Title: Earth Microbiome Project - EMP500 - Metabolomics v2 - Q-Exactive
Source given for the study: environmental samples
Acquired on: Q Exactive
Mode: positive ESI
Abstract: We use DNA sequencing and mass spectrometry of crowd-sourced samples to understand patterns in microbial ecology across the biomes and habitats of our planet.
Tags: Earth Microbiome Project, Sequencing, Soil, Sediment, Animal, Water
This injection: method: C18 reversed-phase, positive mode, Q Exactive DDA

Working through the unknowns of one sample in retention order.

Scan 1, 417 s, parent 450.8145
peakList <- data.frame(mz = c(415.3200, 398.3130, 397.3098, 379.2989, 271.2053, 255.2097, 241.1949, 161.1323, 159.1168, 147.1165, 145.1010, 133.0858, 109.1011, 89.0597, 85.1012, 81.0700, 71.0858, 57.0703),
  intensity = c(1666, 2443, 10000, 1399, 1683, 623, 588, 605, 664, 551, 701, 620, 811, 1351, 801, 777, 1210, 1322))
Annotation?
Low-mass fragments fit 161.1323 C12H17+, 159.1168 C12H15+, 147.1165 C11H15+, 145.1010 C11H13+, 109.1011 C8H13+, 89.0597 C4H9O2+, 85.1012 C6H13+, 81.0700 C6H9+, 71.0858 C5H11+, 57.0703 C4H9+.

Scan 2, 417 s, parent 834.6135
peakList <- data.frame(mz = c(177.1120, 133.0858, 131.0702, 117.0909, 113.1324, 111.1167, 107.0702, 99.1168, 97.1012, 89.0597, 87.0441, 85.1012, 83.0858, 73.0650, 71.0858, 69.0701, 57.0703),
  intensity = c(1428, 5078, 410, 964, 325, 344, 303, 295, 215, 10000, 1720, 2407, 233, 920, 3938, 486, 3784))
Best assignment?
Ion C41H88NO15+, likely [M+NH4]+ of C41H84O15; structure open. Class: Organooxygen compounds.
Assigned peaks: 177.1120 = C8H17O4+ | 131.0702 = C6H11O3+ | 117.0909 = C6H13O2+ | 89.0597 = C4H9O2+ | 87.0441 = C4H7O2+ | 85.1012 = C6H13+ | 73.0650 = C4H9O+ | 71.0858 = C5H11+ | 69.0701 = C5H9+ | 57.0703 = C4H9+
Ranked candidates for C41H84O15 [M+NH4]+: 0.28 CCCCCCCCCCCCCOCCOCCOCCOCCOCCOCCOCCOCCOCCOCCOCCOCCOCCOCCO | 0.06 CC(C)CCCCCCCCCCOCCOCCOCCOCCOCCOCCOCCOCCOCCOCCOCCOCCOCCOCCO | 0.66 none of these

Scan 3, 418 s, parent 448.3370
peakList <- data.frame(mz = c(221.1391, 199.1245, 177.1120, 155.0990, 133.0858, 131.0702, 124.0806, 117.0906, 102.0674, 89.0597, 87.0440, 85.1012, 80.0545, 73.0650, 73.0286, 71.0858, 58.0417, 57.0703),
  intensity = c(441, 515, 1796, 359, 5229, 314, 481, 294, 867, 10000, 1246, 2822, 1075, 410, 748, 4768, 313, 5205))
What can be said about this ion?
Low-mass fragments fit 89.0597 C4H9O2+, 87.0440 C4H7O2+, 85.1012 C6H13+, 73.0286 C3H5O2+, 71.0858 C5H11+, 57.0703 C4H9+. Often a marker: 89.0597 (polyethylene glycol unit); isomers are possible.
